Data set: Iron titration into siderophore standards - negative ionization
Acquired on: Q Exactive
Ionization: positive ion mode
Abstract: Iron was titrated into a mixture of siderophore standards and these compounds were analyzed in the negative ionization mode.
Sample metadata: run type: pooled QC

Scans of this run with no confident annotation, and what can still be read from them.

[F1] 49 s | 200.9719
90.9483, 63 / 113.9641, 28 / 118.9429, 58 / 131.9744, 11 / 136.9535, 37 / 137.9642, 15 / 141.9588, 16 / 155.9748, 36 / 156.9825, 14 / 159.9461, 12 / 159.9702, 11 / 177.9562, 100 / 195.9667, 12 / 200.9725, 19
Reads as inorganic or metal-containing ion.

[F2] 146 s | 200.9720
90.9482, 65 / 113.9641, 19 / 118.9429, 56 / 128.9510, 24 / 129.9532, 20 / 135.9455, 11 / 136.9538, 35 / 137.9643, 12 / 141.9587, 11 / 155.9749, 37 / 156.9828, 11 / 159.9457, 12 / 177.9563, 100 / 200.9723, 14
Reads as inorganic or metal-containing ion.

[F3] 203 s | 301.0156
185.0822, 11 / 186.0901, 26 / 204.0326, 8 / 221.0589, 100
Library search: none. Tentative formulas, best first: C10H10ClN4O3S+, score 0.36. Losses from the precursor: SO3 to 221.0589.

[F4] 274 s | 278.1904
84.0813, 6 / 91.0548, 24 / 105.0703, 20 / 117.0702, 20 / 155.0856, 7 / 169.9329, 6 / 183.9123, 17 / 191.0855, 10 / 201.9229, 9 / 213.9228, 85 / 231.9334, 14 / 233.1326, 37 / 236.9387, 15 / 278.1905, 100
Composition C20H24N+; not identified further.

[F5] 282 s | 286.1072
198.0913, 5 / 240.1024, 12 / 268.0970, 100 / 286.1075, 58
C16H16NO4+; most likely C16H15NO4 as [M+H]+. No structure assigned.
Peak formulas, by exact mass: 286.1075 C16H16NO4+ precursor; 268.0970 C16H14NO3+ (loss of H2O); 240.1024 C15H14NO2+ (loss of CH2O2); 198.0913 C13H12NO+ (loss of C3H4O3)
Structure candidates for C16H15NO4 [M+H]+, most likely first: Coumarin 343, O=C(O)c1cc2cc3c4c(c2oc1=O)CCCN4CCC3: 0.32; not listed: 0.68

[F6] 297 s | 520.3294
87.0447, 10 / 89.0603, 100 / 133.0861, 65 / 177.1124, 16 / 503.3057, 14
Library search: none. Tentative formulas, best first: C26H50NO7S+, score 0.39. Low-mass fragments fit 133.0861 C6H13O3+, 89.0603 C4H9O2+, 87.0447 C4H7O2+. Commonly read as 133.0861 (polyethylene glycol unit), 89.0603 (polyethylene glycol unit), though other structures fit.

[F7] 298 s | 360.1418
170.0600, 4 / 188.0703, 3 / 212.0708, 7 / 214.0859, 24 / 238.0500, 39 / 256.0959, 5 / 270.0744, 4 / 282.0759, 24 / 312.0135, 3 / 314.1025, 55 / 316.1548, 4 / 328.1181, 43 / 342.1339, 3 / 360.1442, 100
Tentative composition C19H22NO6+.
Peak formulas, by exact mass: 360.1442 C19H22NO6+ precursor; 342.1339 C19H20NO5+ (loss of H2O); 328.1181 C18H18NO5+ (loss of CH4O); 316.1548 C18H22NO4+ (loss of CO2); 314.1025 C17H16NO5+ (loss of C2H6O); 282.0759 C16H12NO4+ (loss of C3H10O2); 214.0859 C13H12NO2+; 212.0708 C13H10NO2+; 188.0703 C11H10NO2+; 170.0600 C11H8NO+
Structure candidates for C19H21NO6 [M+H]+, most likely first: Oxodipine, CCOC(=O)C1=C(C)NC(C)=C(C(=O)OC)C1c1cccc2c1OCO2: 0.21; not listed: 0.79

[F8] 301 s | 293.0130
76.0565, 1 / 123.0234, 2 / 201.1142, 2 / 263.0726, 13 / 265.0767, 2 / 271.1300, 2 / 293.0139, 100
Composition C9H10N4NaO2S2+; not identified further. This ion alone may not settle the call.

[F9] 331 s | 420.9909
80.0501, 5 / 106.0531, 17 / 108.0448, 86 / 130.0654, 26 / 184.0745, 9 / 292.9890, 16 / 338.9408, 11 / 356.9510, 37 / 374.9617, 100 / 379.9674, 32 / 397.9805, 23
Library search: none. Formula: undetermined. Low-mass fragments fit 130.0654 C9H8N+, 108.0448 C6H6NO+. Commonly read as 130.0654 (indole methylene), though other structures fit.

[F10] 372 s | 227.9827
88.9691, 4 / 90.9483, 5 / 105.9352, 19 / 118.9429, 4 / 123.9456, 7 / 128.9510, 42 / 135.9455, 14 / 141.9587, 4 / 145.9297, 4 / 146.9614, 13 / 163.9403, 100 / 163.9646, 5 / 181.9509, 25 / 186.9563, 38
Reads as inorganic or metal-containing ion.

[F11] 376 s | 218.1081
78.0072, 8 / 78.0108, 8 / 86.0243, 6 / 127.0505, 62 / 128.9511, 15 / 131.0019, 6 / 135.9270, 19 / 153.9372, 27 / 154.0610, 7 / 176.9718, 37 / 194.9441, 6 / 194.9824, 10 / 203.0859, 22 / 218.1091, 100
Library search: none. Formula: undetermined.

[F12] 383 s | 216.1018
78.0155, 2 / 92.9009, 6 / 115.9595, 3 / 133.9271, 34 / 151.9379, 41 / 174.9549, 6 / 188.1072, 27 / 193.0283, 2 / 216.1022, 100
Tentative composition C13H14NO2+. The call may need more than this one scan.

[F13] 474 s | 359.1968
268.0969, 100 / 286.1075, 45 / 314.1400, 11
Tentative composition C20H27N2O4+. Some main peaks are unassigned, so the spectrum may be mixed.

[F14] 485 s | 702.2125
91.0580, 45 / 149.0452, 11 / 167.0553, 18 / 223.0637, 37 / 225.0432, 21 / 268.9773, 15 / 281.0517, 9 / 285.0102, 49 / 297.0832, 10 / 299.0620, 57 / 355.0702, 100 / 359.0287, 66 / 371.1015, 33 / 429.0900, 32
Reads as siloxane background ion.

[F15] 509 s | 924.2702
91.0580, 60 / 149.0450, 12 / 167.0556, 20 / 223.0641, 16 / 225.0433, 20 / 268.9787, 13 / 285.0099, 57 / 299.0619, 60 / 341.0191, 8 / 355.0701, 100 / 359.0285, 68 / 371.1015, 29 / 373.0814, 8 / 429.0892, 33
Reads as siloxane background ion.

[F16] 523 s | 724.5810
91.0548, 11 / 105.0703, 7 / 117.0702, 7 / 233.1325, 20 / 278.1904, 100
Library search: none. Formula: undetermined. Low-mass fragments fit 117.0702 C9H9+, 105.0703 C8H9+, 91.0548 C7H7+.

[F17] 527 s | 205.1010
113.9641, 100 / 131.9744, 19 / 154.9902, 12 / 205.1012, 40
Tentative composition C16H13+. Possibly formed in the source. Some main peaks are unassigned, so the spectrum may be mixed.

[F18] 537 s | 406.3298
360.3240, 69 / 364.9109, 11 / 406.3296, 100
Tentative composition C23H45NNaO3+.
Peak formulas, by exact mass: 406.3296 C23H45NNaO3+ precursor; 360.3240 C22H43NNaO+ (loss of CH2O2)
Structure candidates for C23H45NO3 [M+Na]+, most likely first: Serinolamide A, CCCCCCCCCCCCCC=CCCC(=O)N(C)C(CO)COC: 0.16; 11-(dodecanoylamino)undecanoic acid, CCCCCCCCCCCC(=O)NCCCCCCCCCCC(=O)O: 0.03; not listed: 0.81

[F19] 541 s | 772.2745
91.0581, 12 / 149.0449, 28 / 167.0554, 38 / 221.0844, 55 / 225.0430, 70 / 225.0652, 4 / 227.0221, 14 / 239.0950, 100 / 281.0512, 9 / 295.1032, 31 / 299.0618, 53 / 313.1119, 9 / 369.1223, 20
Reads as siloxane background ion.

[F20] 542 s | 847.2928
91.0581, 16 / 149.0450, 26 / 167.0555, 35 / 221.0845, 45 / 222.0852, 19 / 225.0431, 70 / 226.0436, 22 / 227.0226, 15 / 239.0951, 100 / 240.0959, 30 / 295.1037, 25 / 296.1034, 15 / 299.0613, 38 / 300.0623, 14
Reads as siloxane background ion.

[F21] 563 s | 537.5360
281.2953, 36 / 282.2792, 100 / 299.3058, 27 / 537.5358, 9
[M+H]+ of C34H68N2O2; probably N-[2-(hexadecanoylamino)ethyl]hexadecanamide, CCCCCCCCCCCCCCCC(=O)NCCNC(=O)CCCCCCCCCCCCCCC or a near isomer.
Peak formulas, by exact mass: 537.5358 C34H69N2O2+ precursor; 299.3058 C18H39N2O+; 282.2792 C18H36NO+; 281.2953 C18H37N2+
Structure candidates for C34H68N2O2 [M+H]+, most likely first: N-[2-(hexadecanoylamino)ethyl]hexadecanamide, CCCCCCCCCCCCCCCC(=O)NCCNC(=O)CCCCCCCCCCCCCCC: 0.73; 2-hexyl-N-[2-(2-hexyldecanoylamino)ethyl]decanamide, CCCCCCCCC(CCCCCC)C(=O)NCCNC(=O)C(CCCCCC)CCCCCCCC: 0.04; not listed: 0.23
